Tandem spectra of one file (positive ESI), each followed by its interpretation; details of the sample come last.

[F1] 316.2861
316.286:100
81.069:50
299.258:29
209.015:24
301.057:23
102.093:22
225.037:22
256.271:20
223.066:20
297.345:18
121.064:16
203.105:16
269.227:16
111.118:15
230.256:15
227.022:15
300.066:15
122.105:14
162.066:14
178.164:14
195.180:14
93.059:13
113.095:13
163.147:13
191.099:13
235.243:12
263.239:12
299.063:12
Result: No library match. No formula scored well. Losses from the precursor: NH3 to 299.258. By mass alone: 81.069 C6H9+. It comes off at 255 s.

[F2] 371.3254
268.261:100 <C17H34NO+ (loss of C4H9NO2)>
269.267:24
147.063:11
91.052:11
135.115:9 <C10H15+>
211.205:9 <C14H27O+ (loss of C7H16N2O2)>
123.120:9
107.092:8
249.183:8
369.233:8
122.109:8
369.303:8
129.053:8 <C6H9O3+>
195.103:8
321.003:7
221.961:7
231.107:7
287.007:7
89.056:6
213.152:6
143.085:6 <C11H11+>
107.047:6
115.077:6
155.105:6 <C9H15O2+>
285.119:6
121.101:5 <C9H13+>
141.088:5
212.204:5
Result: Ion formula C21H43N2O3+; adduct and structure open. This scan alone may not settle the call. It comes off at 255 s.

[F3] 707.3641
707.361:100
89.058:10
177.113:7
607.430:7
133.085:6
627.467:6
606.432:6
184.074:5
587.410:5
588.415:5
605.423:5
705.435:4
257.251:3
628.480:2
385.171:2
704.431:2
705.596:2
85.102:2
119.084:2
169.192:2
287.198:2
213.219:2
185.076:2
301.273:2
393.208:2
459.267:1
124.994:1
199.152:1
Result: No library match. No formula scored well. By mass alone: 119.084 C9H11+, 89.058 C4H9O2+. It comes off at 272 s.

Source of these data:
Organism: Homo sapiens
Mass spectrometer: maXis
Method: maXis QTOF LC-MS
Title: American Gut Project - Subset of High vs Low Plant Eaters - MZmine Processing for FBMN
